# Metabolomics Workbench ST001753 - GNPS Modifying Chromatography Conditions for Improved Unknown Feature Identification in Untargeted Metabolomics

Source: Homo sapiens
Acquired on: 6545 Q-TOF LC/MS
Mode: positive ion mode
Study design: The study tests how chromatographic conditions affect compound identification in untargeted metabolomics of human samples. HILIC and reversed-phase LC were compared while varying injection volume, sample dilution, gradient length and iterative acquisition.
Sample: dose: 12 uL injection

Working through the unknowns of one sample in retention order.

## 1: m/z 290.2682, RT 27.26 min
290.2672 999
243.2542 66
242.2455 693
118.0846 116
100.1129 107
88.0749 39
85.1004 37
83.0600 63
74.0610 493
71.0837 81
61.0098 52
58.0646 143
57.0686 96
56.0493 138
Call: The ion is C16H36NO3+. This scan alone may not settle the call.

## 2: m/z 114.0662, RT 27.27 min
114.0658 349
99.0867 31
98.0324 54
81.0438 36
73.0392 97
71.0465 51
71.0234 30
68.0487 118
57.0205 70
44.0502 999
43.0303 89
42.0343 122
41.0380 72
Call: [M+H]+ of C4H7N3O; a weak lead is Creatinine, CN1CC(=O)NC1=N or something close to it. (p = 0.67).
Possible structures for C4H7N3O [M+H]+ (probability): 48% Creatinine, CN1CC(=O)NC1=N; 52% not listed
Assigned peaks: 114.0658 C4H8N3O+ (precursor); 73.0392 C2H5N2O+; 44.0502 C2H6N+; 42.0343 C2H4N+; 41.0380 C3H5+

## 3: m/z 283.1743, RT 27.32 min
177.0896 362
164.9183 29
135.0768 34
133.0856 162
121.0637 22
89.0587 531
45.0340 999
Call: [M+H]+ of C12H26O7; best candidate, uncertain: Hexaethylene glycol, OCCOCCOCCOCCOCCOCCO. Class: Organooxygen compounds. (p = 0.69).
Possible structures for C12H26O7 [M+H]+ (probability): 69% Hexaethylene glycol, OCCOCCOCCOCCOCCOCCO; 31% not listed
Assigned peaks: 133.0856 C6H13O3+; 89.0587 C4H9O2+; 45.0340 C2H5O+

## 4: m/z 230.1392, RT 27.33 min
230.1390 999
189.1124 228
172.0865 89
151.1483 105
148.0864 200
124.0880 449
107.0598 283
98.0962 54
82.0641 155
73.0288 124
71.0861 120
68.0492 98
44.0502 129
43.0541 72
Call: Best ion formula, uncertain: C12H16N5+. Class: Diazines. This scan alone may not settle the call. (p = 0.86).
Assigned peaks: 230.1390 C12H16N5+ (precursor); 189.1124 C10H13N4+; 172.0865 C10H10N3+; 148.0864 C8H10N3+; 107.0598 C6H7N2+; 98.0962 C6H12N+; 82.0641 C5H8N+; 71.0861 C5H11+; 68.0492 C4H6N+; 44.0502 C2H6N+; 43.0541 C3H7+

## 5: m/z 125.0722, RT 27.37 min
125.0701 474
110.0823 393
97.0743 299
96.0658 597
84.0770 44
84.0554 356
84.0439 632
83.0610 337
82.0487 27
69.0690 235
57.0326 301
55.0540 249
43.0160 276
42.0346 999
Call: Precursor loses C2H2O to 83.0610. Fragments with one fitting formula: 84.0439 C4H6NO+, 83.0610 C4H7N2+, 55.0540 C4H7+, 42.0346 C2H4N+. Commonly read as 84.0439 (glutamate or glutamine fragment), though other structures fit.

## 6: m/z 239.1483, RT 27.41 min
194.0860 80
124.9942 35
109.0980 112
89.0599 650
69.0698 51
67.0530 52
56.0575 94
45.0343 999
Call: Likely pentaethylene glycol, OCCOCCOCCOCCOCCO (C10H22O6, [M+H]+). Class: Organooxygen compounds. (p = 0.76).
Possible structures for C10H22O6 [M+H]+ (probability): 76% pentaethylene glycol, OCCOCCOCCOCCOCCO; 24% not listed
Assigned peaks: 89.0599 C4H9O2+ (piece *CCOCCO); 69.0698 C5H9+; 45.0343 C2H5O+

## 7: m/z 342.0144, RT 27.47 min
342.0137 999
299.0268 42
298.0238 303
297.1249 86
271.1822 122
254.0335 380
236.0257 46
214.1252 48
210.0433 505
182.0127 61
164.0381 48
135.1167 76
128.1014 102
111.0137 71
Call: Formula candidates: C9H14NO9P2+, score 0.16. Precursor loses CO2 to 298.0238. Fragments with one fitting formula: 135.1167 C10H15+.

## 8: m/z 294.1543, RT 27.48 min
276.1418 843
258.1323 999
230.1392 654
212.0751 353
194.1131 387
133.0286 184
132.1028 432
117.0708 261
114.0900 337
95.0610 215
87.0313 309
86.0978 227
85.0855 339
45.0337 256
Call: Likely formula C12H23NO7 ([M+H]+, ion C12H24NO7+). This scan alone may not settle the call. (p = 0.80).
Assigned peaks: 258.1323 C12H20NO5+; 230.1392 C11H20NO4+; 212.0751 C6H14NO7+; 133.0286 C8H5O2+; 132.1028 C6H14NO2+; 117.0708 C9H9+; 45.0337 C2H5O+

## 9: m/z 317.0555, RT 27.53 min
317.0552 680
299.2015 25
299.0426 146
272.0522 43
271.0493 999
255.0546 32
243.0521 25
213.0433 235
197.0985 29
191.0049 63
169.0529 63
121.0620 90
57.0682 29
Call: Formula candidates: C13H14N2NaO4S+, score 0.11. Precursor loses CH2O2 to 271.0493.

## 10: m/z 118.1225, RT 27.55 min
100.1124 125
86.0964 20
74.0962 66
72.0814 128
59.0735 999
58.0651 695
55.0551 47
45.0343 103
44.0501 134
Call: Likely N,N-Diethylethanolamine, CCN(CC)CCO (C6H15NO, [M+H]+). Class: Organonitrogen compounds. (p = 0.80).
Possible structures for C6H15NO [M+H]+ (probability): 80% N,N-Diethylethanolamine, CCN(CC)CCO; 20% not listed
Assigned peaks: 100.1124 C6H14N+; 74.0962 C4H12N+; 72.0814 C4H10N+; 58.0651 C3H8N+; 55.0551 C4H7+; 45.0343 C2H5O+; 44.0501 C2H6N+

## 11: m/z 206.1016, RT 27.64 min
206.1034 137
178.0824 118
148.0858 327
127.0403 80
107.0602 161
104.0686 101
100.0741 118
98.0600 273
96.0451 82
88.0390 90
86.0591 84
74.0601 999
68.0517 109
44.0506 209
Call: Likely formula C8H15NO5 ([M+H]+, ion C8H16NO5+). (p = 0.76).
Possible structures for C8H15NO5 [M+H]+ (probability): 8% 3-methoxy-2-[(3-methoxy-3-oxopropyl)amino]propanoic acid, COCC(NCCC(=O)OC)C(=O)O; 5% CC1NC2C(O)C(O)C(O)C2(O)C1O (in silico); 87% not listed
Assigned peaks: 206.1034 C8H16NO5+ (precursor); 98.0600 C5H8NO+; 96.0451 C5H6NO+; 88.0390 C3H6NO2+; 86.0591 C4H8NO+; 74.0601 C3H8NO+

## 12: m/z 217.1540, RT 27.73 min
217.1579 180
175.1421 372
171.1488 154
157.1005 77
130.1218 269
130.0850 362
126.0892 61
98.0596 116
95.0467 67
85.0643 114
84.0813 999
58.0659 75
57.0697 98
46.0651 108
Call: [M+H]+ of C10H20N2O3; best candidate, uncertain: N2-acetyl,N6,N6-dimethyllysine, CC(=O)NC(CCCCN(C)C)C(=O)O. Class: Carboxylic acids and derivatives. (p = 0.66).
Possible structures for C10H20N2O3 [M+H]+ (probability): 66% N2-acetyl,N6,N6-dimethyllysine, CC(=O)NC(CCCCN(C)C)C(=O)O; 34% not listed
Assigned peaks: 171.1488 C9H19N2O+; 130.1218 C7H16NO+; 98.0596 C5H8NO+; 85.0643 C5H9O+; 84.0813 C5H10N+; 58.0659 C3H8N+; 57.0697 C4H9+; 46.0651 C2H8N+

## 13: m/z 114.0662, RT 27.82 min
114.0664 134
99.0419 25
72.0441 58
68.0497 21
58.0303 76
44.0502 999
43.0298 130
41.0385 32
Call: [M+H]+ of C4H7N3O; a weak lead is Creatinine, CN1CC(=O)NC1=N or something close to it. (p = 0.69).
Possible structures for C4H7N3O [M+H]+ (probability): 49% Creatinine, CN1CC(=O)NC1=N; 51% not listed
Assigned peaks: 114.0664 C4H8N3O+ (precursor); 72.0441 C3H6NO+; 44.0502 C2H6N+

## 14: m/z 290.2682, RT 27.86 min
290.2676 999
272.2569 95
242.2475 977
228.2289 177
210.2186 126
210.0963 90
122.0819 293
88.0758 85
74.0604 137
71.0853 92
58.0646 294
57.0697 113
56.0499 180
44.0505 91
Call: [M+H]+ of C16H35NO3; a weak lead is N,N-bis(2-hydroxyethyl)dodecan-1-amine oxide, CCCCCCCCCCCC[N+]([O-])(CCO)CCO or something close to it. Class: Organonitrogen compounds. (p = 0.51).
Possible structures for C16H35NO3 [M+H]+ (probability): 29% N,N-bis(2-hydroxyethyl)dodecan-1-amine oxide, CCCCCCCCCCCC[N+]([O-])(CCO)CCO; 71% not listed
Assigned peaks: 290.2676 C16H36NO3+ (precursor); 272.2569 C16H34NO2+; 242.2475 C15H32NO+; 122.0819 C4H12NO3+; 88.0758 C4H10NO+; 74.0604 C3H8NO+; 71.0853 C5H11+; 58.0646 C3H8N+; 57.0697 C4H9+; 56.0499 C3H6N+

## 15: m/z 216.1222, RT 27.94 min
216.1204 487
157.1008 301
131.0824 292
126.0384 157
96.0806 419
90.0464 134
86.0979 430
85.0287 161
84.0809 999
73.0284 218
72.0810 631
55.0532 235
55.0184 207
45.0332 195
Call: Likely formula C10H17NO4 ([M+H]+, ion C10H18NO4+). (p = 0.82).
Assigned peaks: 216.1204 C10H18NO4+ (precursor); 96.0806 C6H10N+; 90.0464 C7H6+•; 85.0287 C4H5O2+; 84.0809 C5H10N+; 73.0284 C3H5O2+; 72.0810 C4H10N+; 55.0532 C4H7+; 55.0184 C3H3O+; 45.0332 C2H5O+
